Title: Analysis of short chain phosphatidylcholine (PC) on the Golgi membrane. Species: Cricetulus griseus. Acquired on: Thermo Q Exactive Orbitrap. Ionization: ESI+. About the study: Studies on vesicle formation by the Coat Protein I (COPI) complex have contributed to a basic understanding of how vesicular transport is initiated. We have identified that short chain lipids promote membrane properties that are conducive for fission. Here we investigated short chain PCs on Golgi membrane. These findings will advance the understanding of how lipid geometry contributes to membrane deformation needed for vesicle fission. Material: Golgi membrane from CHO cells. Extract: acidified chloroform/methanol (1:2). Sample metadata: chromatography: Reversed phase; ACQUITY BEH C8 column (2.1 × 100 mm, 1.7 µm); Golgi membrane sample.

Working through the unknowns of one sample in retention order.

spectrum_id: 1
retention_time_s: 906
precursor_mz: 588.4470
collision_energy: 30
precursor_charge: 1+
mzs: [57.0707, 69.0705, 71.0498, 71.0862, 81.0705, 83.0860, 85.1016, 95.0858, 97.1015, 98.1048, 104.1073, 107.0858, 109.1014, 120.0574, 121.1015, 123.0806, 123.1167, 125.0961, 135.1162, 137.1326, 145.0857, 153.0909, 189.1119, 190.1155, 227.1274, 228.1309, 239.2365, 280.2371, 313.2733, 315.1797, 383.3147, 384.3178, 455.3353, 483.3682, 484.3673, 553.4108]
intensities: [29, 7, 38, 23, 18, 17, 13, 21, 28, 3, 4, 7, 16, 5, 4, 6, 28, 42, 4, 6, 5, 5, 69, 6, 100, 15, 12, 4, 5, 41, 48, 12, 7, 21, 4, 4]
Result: Ion formula probably C32H62NO8+.
Annotated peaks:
  m/z 553.4108 C32H57O7+ (H2O + NH3 lost)
  m/z 483.3682 C28H51O6+
  m/z 315.1797 C16H27O6+
  m/z 313.2733 C19H37O3+
  m/z 239.2365 C16H31O+
  m/z 227.1274 C12H19O4+
  m/z 189.1119 C9H17O4+
  m/z 153.0909 C9H13O2+
  m/z 145.0857 C7H13O3+
  m/z 137.1326 C10H17+
  m/z 125.0961 C8H13O+
  m/z 123.0806 C8H11O+
  m/z 121.1015 C9H13+
  m/z 109.1014 C8H13+
  m/z 107.0858 C8H11+
  m/z 97.1015 C7H13+
  m/z 95.0858 C7H11+
  m/z 85.1016 C6H13+
  m/z 83.0860 C6H11+
  m/z 81.0705 C6H9+
  m/z 71.0862 C5H11+
  m/z 71.0498 C4H7O+
  m/z 69.0705 C5H9+
  m/z 57.0707 C4H9+

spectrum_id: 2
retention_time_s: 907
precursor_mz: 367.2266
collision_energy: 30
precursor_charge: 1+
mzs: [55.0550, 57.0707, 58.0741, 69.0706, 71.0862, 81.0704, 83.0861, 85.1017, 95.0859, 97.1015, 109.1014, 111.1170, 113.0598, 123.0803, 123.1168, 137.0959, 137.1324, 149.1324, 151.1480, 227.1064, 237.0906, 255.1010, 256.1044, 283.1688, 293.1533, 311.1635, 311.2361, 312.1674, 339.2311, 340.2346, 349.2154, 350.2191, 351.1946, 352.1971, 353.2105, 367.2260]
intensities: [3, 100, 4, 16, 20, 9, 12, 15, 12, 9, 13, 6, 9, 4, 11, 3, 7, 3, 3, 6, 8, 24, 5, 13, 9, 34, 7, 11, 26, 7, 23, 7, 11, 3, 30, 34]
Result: Likely formula C24H30O3 ([M+H]+, ion C24H31O3+).
Annotated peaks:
  m/z 367.2260 C24H31O3+ (precursor)
  m/z 353.2105 C23H29O3+ (CH2 lost)
  m/z 293.1533 C20H21O2+ (C4H10O lost)
  m/z 283.1688 C19H23O2+ (C5H8O lost)
  m/z 237.0906 C16H13O2+
  m/z 227.1064 C15H15O2+
  m/z 137.1324 C10H17+
  m/z 113.0598 C6H9O2+
  m/z 111.1170 C8H15+
  m/z 109.1014 C8H13+
  m/z 97.1015 C7H13+
  m/z 95.0859 C7H11+
  m/z 85.1017 C6H13+
  m/z 83.0861 C6H11+
  m/z 81.0704 C6H9+
  m/z 71.0862 C5H11+
  m/z 69.0706 C5H9+
  m/z 57.0707 C4H9+

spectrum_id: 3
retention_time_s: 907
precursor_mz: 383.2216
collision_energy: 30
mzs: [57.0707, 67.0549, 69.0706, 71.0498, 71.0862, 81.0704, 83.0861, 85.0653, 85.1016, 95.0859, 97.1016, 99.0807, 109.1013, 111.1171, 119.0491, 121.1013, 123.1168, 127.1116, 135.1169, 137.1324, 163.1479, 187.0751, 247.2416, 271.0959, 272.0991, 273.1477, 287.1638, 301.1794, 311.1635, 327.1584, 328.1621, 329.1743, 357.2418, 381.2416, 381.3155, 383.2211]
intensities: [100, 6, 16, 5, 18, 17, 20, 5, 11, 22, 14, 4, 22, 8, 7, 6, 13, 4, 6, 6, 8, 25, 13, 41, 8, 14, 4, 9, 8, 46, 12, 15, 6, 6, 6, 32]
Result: Ion formula probably C24H31O4+. The spectrum may be mixed.
Annotated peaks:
  m/z 383.2211 C24H31O4+ (precursor)
  m/z 329.1743 C20H25O4+ (C4H6 lost)
  m/z 301.1794 C19H25O3+ (C5H6O lost)
  m/z 287.1638 C18H23O3+ (C6H8O lost)
  m/z 187.0751 C12H11O2+
  m/z 163.1479 C12H19+
  m/z 137.1324 C10H17+
  m/z 135.1169 C10H15+
  m/z 127.1116 C8H15O+
  m/z 121.1013 C9H13+
  m/z 119.0491 C8H7O+
  m/z 111.1171 C8H15+
  m/z 109.1013 C8H13+
  m/z 99.0807 C6H11O+
  m/z 97.1016 C7H13+
  m/z 95.0859 C7H11+
  m/z 85.1016 C6H13+
  m/z 85.0653 C5H9O+
  m/z 83.0861 C6H11+
  m/z 81.0704 C6H9+
  m/z 71.0862 C5H11+
  m/z 71.0498 C4H7O+
  m/z 69.0706 C5H9+
  m/z 67.0549 C5H7+
  m/z 57.0707 C4H9+

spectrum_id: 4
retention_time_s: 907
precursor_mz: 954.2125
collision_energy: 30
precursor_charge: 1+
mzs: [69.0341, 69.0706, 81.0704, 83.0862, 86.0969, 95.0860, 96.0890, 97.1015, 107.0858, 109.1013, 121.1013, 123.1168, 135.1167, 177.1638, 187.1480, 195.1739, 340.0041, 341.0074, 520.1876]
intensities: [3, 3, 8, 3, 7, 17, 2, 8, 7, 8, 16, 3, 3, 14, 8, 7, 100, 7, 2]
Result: Small ions: 121.1013 C9H13+, 109.1013 C8H13+, 107.0858 C8H11+, 97.1015 C7H13+, 95.0860 C7H11+, 86.0969 C5H12N+, 81.0704 C6H9+. No formula scored well. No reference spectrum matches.

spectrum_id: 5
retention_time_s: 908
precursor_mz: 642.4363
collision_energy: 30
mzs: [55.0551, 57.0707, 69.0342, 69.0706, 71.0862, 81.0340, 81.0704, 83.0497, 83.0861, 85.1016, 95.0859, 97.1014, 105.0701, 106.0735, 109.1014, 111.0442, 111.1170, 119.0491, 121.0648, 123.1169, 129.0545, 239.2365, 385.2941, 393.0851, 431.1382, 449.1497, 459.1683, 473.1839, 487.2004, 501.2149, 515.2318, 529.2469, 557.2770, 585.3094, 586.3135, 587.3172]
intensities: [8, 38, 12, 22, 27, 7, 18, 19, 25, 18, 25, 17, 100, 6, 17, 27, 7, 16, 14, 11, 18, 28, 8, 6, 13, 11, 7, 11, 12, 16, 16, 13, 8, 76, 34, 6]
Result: Small ions: 129.0545 C6H9O3+, 121.0648 C8H9O+, 111.1170 C8H15+, 111.0442 C6H7O2+, 109.1014 C8H13+, 105.0701 C8H9+, 97.1014 C7H13+, 95.0859 C7H11+, 85.1016 C6H13+, 83.0861 C6H11+, 83.0497 C5H7O+, 81.0704 C6H9+, 81.0340 C5H5O+, 71.0862 C5H11+, 69.0706 C5H9+, 69.0342 C4H5O+. No formula scored well. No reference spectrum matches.

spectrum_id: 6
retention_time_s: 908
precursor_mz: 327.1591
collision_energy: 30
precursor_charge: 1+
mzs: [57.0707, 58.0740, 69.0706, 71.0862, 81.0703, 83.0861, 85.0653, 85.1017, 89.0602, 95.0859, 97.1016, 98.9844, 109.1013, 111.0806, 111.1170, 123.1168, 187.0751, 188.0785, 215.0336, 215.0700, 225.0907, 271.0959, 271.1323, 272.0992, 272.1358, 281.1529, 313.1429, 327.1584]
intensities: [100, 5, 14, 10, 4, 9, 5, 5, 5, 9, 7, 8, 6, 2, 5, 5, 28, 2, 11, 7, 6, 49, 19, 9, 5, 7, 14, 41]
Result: Ion formula probably C20H23O4+.
Annotated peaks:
  m/z 327.1584 C20H23O4+ (precursor)
  m/z 313.1429 C19H21O4+ (CH2 lost)
  m/z 225.0907 C15H13O2+
  m/z 215.0700 C13H11O3+
  m/z 215.0336 C12H7O4+
  m/z 187.0751 C12H11O2+
  m/z 111.1170 C8H15+
  m/z 109.1013 C8H13+
  m/z 97.1016 C7H13+
  m/z 95.0859 C7H11+
  m/z 85.1017 C6H13+
  m/z 85.0653 C5H9O+
  m/z 83.0861 C6H11+
  m/z 81.0703 C6H9+
  m/z 71.0862 C5H11+
  m/z 69.0706 C5H9+
  m/z 57.0707 C4H9+

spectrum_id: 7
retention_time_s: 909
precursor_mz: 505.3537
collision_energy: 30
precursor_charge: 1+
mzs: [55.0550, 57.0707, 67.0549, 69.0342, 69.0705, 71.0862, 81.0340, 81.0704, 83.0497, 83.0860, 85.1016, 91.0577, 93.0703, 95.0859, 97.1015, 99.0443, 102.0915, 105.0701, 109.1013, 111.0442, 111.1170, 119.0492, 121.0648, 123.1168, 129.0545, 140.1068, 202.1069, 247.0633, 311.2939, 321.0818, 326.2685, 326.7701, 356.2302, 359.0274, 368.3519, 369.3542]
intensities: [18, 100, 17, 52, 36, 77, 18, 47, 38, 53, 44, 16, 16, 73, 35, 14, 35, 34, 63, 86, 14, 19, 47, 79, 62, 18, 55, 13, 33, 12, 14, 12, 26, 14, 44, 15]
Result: Small ions: 129.0545 C6H9O3+, 121.0648 C8H9O+, 111.1170 C8H15+, 111.0442 C6H7O2+, 109.1013 C8H13+, 105.0701 C8H9+, 102.0915 C5H12NO+, 99.0443 C5H7O2+, 97.1015 C7H13+, 95.0859 C7H11+, 93.0703 C7H9+, 85.1016 C6H13+, 83.0860 C6H11+, 83.0497 C5H7O+, 81.0704 C6H9+, 81.0340 C5H5O+, 71.0862 C5H11+, 69.0705 C5H9+, 69.0342 C4H5O+, 67.0549 C5H7+. No formula scored well. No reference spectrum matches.

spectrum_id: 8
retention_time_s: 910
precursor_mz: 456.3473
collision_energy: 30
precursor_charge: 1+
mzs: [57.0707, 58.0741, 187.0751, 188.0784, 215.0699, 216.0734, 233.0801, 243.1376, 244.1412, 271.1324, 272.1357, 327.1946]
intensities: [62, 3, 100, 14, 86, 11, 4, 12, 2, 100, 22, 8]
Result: Ion formula probably C29H46NO3+.
Annotated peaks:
  m/z 271.1324 C17H19O3+
  m/z 243.1376 C16H19O2+
  m/z 215.0699 C13H11O3+
  m/z 187.0751 C12H11O2+
  m/z 57.0707 C4H9+

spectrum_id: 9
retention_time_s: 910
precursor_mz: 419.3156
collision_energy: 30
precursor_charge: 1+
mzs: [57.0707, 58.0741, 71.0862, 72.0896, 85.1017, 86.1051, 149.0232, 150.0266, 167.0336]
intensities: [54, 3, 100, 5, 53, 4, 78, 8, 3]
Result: Small ions: 85.1017 C6H13+, 71.0862 C5H11+. No formula scored well. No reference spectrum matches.

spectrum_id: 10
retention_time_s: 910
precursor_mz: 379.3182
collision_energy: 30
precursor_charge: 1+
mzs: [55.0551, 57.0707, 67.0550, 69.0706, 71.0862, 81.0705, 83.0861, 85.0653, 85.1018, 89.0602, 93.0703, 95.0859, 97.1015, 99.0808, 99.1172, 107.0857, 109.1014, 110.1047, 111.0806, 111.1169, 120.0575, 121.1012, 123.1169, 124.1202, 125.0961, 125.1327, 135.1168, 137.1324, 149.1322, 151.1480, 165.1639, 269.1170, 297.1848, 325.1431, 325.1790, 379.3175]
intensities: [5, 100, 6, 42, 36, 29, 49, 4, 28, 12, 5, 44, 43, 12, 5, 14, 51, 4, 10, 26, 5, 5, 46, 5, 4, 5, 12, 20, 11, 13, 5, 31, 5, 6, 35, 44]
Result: Small ions: 165.1639 C12H21+, 151.1480 C11H19+, 149.1322 C11H17+, 137.1324 C10H17+, 135.1168 C10H15+, 111.1169 C8H15+, 111.0806 C7H11O+, 109.1014 C8H13+, 107.0857 C8H11+, 99.1172 C7H15+, 99.0808 C6H11O+, 97.1015 C7H13+, 95.0859 C7H11+, 89.0602 C4H9O2+, 85.1018 C6H13+, 83.0861 C6H11+, 81.0705 C6H9+, 71.0862 C5H11+, 69.0706 C5H9+, 67.0550 C5H7+. No formula scored well. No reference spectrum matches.

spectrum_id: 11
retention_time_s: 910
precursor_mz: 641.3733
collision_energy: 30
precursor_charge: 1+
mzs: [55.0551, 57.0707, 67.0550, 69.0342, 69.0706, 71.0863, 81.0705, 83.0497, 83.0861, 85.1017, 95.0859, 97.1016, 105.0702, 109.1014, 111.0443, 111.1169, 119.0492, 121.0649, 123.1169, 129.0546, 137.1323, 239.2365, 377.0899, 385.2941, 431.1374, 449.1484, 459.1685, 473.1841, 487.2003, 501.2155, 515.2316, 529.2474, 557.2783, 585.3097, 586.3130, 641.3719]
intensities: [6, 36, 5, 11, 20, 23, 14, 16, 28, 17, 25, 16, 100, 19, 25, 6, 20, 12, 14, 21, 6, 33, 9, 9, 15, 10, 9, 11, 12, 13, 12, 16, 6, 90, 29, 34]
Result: Small ions: 137.1323 C10H17+, 129.0546 C6H9O3+, 121.0649 C8H9O+, 111.1169 C8H15+, 111.0443 C6H7O2+, 109.1014 C8H13+, 105.0702 C8H9+, 97.1016 C7H13+, 95.0859 C7H11+, 85.1017 C6H13+, 83.0861 C6H11+, 83.0497 C5H7O+, 81.0705 C6H9+, 71.0863 C5H11+, 69.0706 C5H9+, 69.0342 C4H5O+. No formula scored well. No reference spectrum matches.

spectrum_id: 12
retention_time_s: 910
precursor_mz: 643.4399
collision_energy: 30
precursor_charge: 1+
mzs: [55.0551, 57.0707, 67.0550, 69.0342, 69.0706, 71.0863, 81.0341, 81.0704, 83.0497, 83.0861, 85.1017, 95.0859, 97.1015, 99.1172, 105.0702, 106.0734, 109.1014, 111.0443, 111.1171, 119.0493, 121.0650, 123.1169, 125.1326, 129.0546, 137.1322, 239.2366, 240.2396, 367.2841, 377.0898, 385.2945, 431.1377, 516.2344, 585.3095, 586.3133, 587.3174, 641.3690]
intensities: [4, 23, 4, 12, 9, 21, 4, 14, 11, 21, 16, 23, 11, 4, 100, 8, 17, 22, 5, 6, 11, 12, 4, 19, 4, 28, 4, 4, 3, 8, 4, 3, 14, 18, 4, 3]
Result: Small ions: 129.0546 C6H9O3+, 121.0650 C8H9O+, 111.0443 C6H7O2+, 109.1014 C8H13+, 105.0702 C8H9+, 97.1015 C7H13+, 95.0859 C7H11+, 85.1017 C6H13+, 83.0861 C6H11+, 83.0497 C5H7O+, 81.0704 C6H9+, 71.0863 C5H11+, 69.0706 C5H9+, 69.0342 C4H5O+. Formula candidates: C35H63O10+ (82% of fragment height). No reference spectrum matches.

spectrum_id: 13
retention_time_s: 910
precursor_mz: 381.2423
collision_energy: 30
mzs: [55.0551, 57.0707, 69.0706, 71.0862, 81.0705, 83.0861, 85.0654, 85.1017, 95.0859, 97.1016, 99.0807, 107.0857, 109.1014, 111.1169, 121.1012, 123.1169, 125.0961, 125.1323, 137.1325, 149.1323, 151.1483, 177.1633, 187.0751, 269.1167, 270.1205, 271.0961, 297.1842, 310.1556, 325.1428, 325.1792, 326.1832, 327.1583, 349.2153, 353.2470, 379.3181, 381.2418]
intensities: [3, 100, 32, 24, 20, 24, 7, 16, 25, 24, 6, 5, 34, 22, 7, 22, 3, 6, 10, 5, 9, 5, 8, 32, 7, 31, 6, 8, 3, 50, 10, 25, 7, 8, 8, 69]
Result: Ion formula probably C25H33O3+. The spectrum may be mixed.
Annotated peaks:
  m/z 381.2418 C25H33O3+ (precursor)
  m/z 353.2470 C24H33O2+ (CO lost)
  m/z 187.0751 C12H11O2+
  m/z 177.1633 C13H21+
  m/z 151.1483 C11H19+
  m/z 149.1323 C11H17+
  m/z 137.1325 C10H17+
  m/z 125.1323 C9H17+
  m/z 121.1012 C9H13+
  m/z 111.1169 C8H15+
  m/z 109.1014 C8H13+
  m/z 107.0857 C8H11+
  m/z 99.0807 C6H11O+
  m/z 97.1016 C7H13+
  m/z 95.0859 C7H11+
  m/z 85.1017 C6H13+
  m/z 85.0654 C5H9O+
  m/z 83.0861 C6H11+
  m/z 81.0705 C6H9+
  m/z 71.0862 C5H11+
  m/z 69.0706 C5H9+
  m/z 57.0707 C4H9+

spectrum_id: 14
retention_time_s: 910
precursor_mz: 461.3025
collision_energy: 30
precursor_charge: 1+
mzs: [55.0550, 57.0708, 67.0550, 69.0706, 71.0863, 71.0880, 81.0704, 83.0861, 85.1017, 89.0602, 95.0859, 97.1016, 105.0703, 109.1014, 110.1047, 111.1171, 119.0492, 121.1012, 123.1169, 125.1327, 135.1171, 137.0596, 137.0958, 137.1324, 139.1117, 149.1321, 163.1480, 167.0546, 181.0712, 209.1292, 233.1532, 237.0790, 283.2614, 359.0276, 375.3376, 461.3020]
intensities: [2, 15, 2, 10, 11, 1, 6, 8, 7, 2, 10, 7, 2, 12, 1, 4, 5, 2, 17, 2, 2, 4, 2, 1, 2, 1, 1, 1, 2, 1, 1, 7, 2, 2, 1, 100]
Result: Ion formula probably C29H42NaO3+. Another ion of the same compound would help confirm this.
Annotated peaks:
  m/z 461.3020 C29H42NaO3+ (precursor)
  m/z 233.1532 C15H21O2+
  m/z 163.1480 C12H19+
  m/z 149.1321 C11H17+
  m/z 139.1117 C9H15O+
  m/z 137.1324 C10H17+
  m/z 137.0958 C9H13O+
  m/z 137.0596 C8H9O2+
  m/z 135.1171 C10H15+
  m/z 125.1327 C9H17+
  m/z 121.1012 C9H13+
  m/z 119.0492 C8H7O+
  m/z 111.1171 C8H15+
  m/z 109.1014 C8H13+
  m/z 105.0703 C8H9+
  m/z 97.1016 C7H13+
  m/z 95.0859 C7H11+
  m/z 85.1017 C6H13+
  m/z 83.0861 C6H11+
  m/z 81.0704 C6H9+
  m/z 71.0863 C5H11+
  m/z 69.0706 C5H9+
  m/z 67.0550 C5H7+
  m/z 57.0708 C4H9+
  m/z 55.0550 C4H7+

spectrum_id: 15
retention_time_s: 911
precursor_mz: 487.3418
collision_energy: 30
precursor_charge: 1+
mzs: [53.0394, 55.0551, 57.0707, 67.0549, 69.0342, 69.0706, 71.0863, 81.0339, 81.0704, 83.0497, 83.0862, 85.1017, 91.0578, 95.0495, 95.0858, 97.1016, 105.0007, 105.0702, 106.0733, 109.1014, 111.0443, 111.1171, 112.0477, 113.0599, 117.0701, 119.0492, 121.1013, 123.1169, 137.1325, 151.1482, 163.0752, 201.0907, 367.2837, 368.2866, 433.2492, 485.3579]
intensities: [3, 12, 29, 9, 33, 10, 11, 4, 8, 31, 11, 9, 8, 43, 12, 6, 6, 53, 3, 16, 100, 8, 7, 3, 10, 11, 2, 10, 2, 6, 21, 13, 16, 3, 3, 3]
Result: Ion formula probably C30H47O5+.
Annotated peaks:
  m/z 367.2837 C22H39O4+
  m/z 201.0907 C13H13O2+
  m/z 163.0752 C10H11O2+
  m/z 151.1482 C11H19+
  m/z 119.0492 C8H7O+
  m/z 117.0701 C9H9+
  m/z 111.1171 C8H15+
  m/z 111.0443 C6H7O2+
  m/z 109.1014 C8H13+
  m/z 105.0702 C8H9+
  m/z 97.1016 C7H13+
  m/z 95.0858 C7H11+
  m/z 95.0495 C6H7O+
  m/z 85.1017 C6H13+
  m/z 83.0862 C6H11+
  m/z 83.0497 C5H7O+
  m/z 81.0704 C6H9+
  m/z 71.0863 C5H11+
  m/z 69.0706 C5H9+
  m/z 69.0342 C4H5O+
  m/z 67.0549 C5H7+
  m/z 57.0707 C4H9+
  m/z 55.0551 C4H7+

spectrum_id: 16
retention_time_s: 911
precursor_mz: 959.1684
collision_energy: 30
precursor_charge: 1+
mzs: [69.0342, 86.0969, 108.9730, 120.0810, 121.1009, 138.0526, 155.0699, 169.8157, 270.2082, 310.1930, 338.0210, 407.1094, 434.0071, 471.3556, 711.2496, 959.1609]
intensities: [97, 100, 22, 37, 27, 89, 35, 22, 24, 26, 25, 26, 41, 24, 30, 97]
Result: Small ions: 121.1009 C9H13+, 120.0810 C8H10N+, 86.0969 C5H12N+, 69.0342 C4H5O+. Possible markers: 120.0810 (phenylalanine immonium), 86.0969 (leucine or isoleucine immonium). No formula scored well. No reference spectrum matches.
